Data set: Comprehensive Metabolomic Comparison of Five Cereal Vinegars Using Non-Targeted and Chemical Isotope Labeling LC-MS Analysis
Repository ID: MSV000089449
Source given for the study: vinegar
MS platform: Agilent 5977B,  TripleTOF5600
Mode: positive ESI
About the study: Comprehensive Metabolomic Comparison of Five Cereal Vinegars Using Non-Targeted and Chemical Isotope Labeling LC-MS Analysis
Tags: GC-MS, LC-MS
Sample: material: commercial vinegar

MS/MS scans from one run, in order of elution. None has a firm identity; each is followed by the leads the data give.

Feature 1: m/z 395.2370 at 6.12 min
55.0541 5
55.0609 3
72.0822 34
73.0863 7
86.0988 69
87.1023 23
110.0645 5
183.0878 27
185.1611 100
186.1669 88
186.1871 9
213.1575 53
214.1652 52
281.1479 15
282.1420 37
Ion formula C20H32N3O5+; adduct and structure open. The selected precursor is its M+1 isotope peak.

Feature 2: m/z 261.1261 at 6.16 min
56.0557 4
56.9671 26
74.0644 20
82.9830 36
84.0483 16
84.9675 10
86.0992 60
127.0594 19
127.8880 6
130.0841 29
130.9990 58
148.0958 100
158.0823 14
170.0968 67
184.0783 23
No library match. No confident formula. Small ions: 158.0823 C7H12NO3+.

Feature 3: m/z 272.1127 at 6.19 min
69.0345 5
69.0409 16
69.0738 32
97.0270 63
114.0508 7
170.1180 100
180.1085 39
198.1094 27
Ion formula C12H18NO6+; adduct and structure open. Another ion of the same compound would help confirm this.

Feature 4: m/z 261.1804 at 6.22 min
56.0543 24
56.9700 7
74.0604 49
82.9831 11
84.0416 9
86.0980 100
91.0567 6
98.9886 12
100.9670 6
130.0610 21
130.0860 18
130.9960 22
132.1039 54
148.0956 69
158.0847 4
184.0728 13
Best ion formula, uncertain: C12H25N2O4+. This scan alone may not settle the call. Some main peaks are unassigned, so the spectrum may be mixed.

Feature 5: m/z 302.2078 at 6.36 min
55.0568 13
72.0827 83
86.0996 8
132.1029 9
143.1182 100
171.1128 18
Best ion formula, uncertain: C14H28N3O4+. The call may need more than this one scan.
Peak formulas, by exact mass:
  m/z 132.1029 C6H14NO2+
  m/z 143.1182 C7H15N2O+
  m/z 171.1128 C8H15N2O2+

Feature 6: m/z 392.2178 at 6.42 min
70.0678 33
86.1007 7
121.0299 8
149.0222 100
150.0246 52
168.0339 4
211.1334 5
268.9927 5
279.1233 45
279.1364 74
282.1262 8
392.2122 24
Tentatively Ile-Pro-Tyr, CCC(C)C(N)C(=O)N1CCCC1C(=O)NC(Cc1ccc(O)cc1)C(=O)O or a related isomer (C20H29N3O5, [M+H]+).
Peak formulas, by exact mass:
  m/z 211.1334 C12H19O3+
  m/z 279.1233 C15H19O5+
  m/z 279.1364 C17H17N3O+•
Chance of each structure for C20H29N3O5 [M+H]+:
  Ile-Pro-Tyr, CCC(C)C(N)C(=O)N1CCCC1C(=O)NC(Cc1ccc(O)cc1)C(=O)O 0.09
  Leu-Pro-Tyr, CC(C)CC(N)C(=O)N1CCCC1C(=O)NC(Cc1ccc(O)cc1)C(=O)O 0.06
  something else 0.85

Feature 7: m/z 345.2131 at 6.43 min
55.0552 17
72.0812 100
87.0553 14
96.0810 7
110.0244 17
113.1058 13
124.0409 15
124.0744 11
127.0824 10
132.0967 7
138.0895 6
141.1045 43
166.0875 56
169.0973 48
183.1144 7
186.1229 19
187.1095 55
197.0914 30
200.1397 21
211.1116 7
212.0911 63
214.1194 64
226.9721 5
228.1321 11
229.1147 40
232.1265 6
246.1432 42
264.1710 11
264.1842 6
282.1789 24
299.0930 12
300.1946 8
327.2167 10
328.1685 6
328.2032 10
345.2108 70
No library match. No confident formula. Small ions: 166.0875 C9H12NO2+, 110.0244 C5H4NO2+, 96.0810 C6H10N+, 87.0553 C3H7N2O+, 72.0812 C4H10N+, 55.0552 C4H7+.

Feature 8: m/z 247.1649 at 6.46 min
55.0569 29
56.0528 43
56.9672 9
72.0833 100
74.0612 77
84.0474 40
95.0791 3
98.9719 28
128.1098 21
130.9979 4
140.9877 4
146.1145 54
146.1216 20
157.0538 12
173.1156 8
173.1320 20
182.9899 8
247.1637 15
Ion formula C11H23N2O4+; adduct and structure open. This scan alone may not settle the call. Some main peaks are unassigned, so the spectrum may be mixed.

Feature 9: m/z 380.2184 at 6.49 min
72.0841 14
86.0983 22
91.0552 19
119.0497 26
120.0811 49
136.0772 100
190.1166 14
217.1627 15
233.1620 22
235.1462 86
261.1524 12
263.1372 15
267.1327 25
Ion formula C19H30N3O5+; adduct and structure open. This scan alone may not settle the call.

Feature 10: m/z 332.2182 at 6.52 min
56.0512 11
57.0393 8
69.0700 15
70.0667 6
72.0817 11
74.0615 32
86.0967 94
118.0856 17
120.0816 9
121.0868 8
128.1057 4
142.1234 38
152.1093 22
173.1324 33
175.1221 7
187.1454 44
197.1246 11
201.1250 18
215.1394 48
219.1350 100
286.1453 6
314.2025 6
Tentatively Ile-Thr-Val, CCC(C)C(N)C(=O)NC(C(=O)NC(C(=O)O)C(C)C)C(C)O or a related isomer (C15H29N3O5, [M+H]+).
Peak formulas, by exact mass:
  m/z 69.0700 C5H9+
  m/z 72.0817 C4H10N+
  m/z 86.0967 C5H12N+
  m/z 118.0856 C5H12NO2+
  m/z 120.0816 C8H10N+
  m/z 121.0868 C5H13O3+
  m/z 142.1234 C8H16NO+
  m/z 173.1324 C13H17+
  m/z 187.1454 C9H19N2O2+
  m/z 215.1394 C10H19N2O3+
  m/z 219.1350 C9H19N2O4+
Chance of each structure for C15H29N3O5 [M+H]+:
  Ile-Thr-Val, CCC(C)C(N)C(=O)NC(C(=O)NC(C(=O)O)C(C)C)C(C)O 0.41
  Leu-Thr-Val, CC(C)CC(N)C(=O)NC(C(=O)NC(C(=O)O)C(C)C)C(C)O 0.07
  something else 0.52

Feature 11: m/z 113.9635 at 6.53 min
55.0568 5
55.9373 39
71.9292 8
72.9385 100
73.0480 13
Reads as inorganic or metal-containing ion.

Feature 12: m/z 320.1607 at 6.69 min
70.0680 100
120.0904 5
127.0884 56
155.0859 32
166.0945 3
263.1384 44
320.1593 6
Ion formula C16H22N3O4+; adduct and structure open. This scan alone may not settle the call. Some main peaks are unassigned, so the spectrum may be mixed.

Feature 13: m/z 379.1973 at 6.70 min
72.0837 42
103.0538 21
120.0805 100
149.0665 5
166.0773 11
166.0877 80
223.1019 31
Best ion formula, uncertain: C18H27N4O5+. This scan alone may not settle the call.

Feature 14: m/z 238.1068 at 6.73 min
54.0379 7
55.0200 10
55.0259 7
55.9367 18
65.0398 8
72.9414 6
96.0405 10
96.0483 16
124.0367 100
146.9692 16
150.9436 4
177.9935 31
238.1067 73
Ion formula C12H16NO4+; adduct and structure open. This scan alone may not settle the call. Some main peaks are unassigned, so the spectrum may be mixed.

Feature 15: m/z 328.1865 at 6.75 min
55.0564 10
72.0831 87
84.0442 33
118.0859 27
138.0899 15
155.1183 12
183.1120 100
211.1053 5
Best ion formula, uncertain: C15H26N3O5+. Another ion of the same compound would help confirm this.

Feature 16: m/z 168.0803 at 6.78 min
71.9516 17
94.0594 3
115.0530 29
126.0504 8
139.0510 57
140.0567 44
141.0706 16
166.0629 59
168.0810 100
Ion formula C12H10N+; adduct and structure open. This scan alone may not settle the call.
